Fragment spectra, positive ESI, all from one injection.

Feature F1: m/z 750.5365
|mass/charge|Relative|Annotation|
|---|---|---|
|183.995|26||
|266.229|30||
|361.242|208||
|364.228|999||
|365.236|23||
|387.268|465||
|390.217|814|C22H33NO3P+|
|390.821|35||
|609.526|89||
|732.536|265||
Annotation?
The ion is C43H77NO7P+. Likely class: Glycerophospholipids. This scan alone may not settle the call. tR 44.4 min.

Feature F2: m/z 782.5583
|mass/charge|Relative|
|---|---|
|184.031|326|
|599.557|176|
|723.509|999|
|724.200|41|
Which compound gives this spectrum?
The ion is C42H82NNaO8P+. This scan alone may not settle the call. Some main peaks are unassigned, so the spectrum may be mixed. tR 44.4 min.

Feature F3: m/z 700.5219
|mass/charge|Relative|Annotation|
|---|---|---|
|337.247|270|C17H38O4P+|
|362.201|29||
|364.257|999|C18H39NO4P+|
|390.254|39||
|682.548|150||
Annotation?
Best ion formula, uncertain: C39H75NO7P+. tR 44.6 min.

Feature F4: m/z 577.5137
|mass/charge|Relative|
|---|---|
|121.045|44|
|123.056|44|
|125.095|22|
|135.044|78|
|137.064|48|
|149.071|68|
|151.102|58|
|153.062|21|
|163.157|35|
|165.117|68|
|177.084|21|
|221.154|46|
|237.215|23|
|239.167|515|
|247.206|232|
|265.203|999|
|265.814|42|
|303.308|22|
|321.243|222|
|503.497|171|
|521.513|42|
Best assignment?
The ion is C37H69O4+. This scan alone may not settle the call. tR 44.7 min.

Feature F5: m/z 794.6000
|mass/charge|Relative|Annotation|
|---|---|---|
|184.016|732||
|184.871|28||
|651.573|55||
|652.606|136||
|653.581|999|C44H77O3+|
Identity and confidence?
Best ion formula, uncertain: C46H85NO7P+. This scan alone may not settle the call. tR 44.7 min.

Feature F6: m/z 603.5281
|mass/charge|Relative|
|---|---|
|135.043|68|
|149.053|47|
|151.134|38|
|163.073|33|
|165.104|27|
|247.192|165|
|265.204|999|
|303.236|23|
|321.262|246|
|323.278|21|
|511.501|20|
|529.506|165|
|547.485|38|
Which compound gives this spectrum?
Best ion formula, uncertain: C39H71O4+. This scan alone may not settle the call. tR 44.8 min.

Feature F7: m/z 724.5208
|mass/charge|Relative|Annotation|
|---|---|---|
|361.268|309||
|364.258|999|C18H39NO4P+|
|706.541|154||
Identity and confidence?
Best ion formula, uncertain: C41H75NO7P+. Likely class: Glycerophospholipids. tR 45.2 min.

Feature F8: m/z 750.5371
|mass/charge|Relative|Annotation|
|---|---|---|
|359.237|268||
|361.254|27||
|364.254|359||
|387.299|150|C22H44O3P+|
|390.274|115|C20H41NO4P+|
|392.270|999||
|609.557|47|C42H73O2+|
|732.574|219||
Which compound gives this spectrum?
Best ion formula, uncertain: C43H77NO7P+. Likely class: Glycerophospholipids. tR 45.4 min.

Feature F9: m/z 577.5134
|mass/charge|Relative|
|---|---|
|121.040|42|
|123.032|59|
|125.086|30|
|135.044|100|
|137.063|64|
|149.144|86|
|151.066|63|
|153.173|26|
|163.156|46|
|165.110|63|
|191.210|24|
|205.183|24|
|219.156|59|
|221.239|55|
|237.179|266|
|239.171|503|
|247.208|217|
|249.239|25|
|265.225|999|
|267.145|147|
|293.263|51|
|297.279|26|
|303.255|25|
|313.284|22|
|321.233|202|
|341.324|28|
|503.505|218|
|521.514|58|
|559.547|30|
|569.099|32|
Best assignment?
The ion is C37H69O4+. This scan alone may not settle the call. tR 45.7 min.

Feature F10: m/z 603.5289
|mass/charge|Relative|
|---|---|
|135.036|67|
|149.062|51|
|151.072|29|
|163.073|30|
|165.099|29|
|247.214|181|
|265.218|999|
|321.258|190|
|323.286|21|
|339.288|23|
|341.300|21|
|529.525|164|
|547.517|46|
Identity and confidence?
Best ion formula, uncertain: C39H71O4+. This scan alone may not settle the call. tR 45.9 min.

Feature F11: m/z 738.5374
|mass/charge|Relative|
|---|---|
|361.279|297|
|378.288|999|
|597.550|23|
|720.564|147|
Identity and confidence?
Ranked ion formulas (unconfirmed): C42H77NO7P+ (score 0.55, explains 77%). If right, neutral C42H76NO7P, [M+H]+. tR 46.0 min.

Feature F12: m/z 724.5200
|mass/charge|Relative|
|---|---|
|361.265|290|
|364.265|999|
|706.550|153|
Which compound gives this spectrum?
Best ion formula, uncertain: C41H75NO7P+. This scan alone may not settle the call. tR 46.2 min.

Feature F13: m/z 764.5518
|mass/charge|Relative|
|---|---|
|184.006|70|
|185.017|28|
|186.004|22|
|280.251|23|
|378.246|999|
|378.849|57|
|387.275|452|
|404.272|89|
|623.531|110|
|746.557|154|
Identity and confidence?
Best ion formula, uncertain: C44H79NO7P+. This scan alone may not settle the call. tR 46.6 min.

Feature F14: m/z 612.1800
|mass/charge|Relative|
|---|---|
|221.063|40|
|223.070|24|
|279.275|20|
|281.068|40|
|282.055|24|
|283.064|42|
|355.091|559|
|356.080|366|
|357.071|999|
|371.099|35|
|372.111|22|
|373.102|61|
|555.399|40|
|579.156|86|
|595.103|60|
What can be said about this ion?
Reads as siloxane background ion. This scan alone may not settle the call. tR 47.4 min.

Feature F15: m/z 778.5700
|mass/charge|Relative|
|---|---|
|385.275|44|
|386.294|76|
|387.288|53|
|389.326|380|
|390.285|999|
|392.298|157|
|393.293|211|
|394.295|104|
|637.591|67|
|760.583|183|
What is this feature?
Best ion formula, uncertain: C45H81NO7P+. This scan alone may not settle the call. tR 47.4 min.

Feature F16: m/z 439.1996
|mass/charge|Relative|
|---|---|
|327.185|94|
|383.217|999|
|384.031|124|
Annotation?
Best ion formula, uncertain: C26H32O4P+. This scan alone may not settle the call. tR 47.4 min.

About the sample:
Sample origin: Homo sapiens
MS platform: LTQ Orbitrap Velos
Study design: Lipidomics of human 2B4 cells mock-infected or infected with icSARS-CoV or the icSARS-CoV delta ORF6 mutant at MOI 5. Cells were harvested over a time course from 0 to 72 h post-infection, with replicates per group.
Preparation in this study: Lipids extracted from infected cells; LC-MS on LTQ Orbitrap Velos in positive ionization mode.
Dose: MOI 5
Treatment: mock infection
Strain: 2B4
Time: 60 h post-infection
Material: cells
Method: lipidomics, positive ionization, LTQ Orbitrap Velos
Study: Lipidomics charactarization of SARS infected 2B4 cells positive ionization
Tags: proteomics
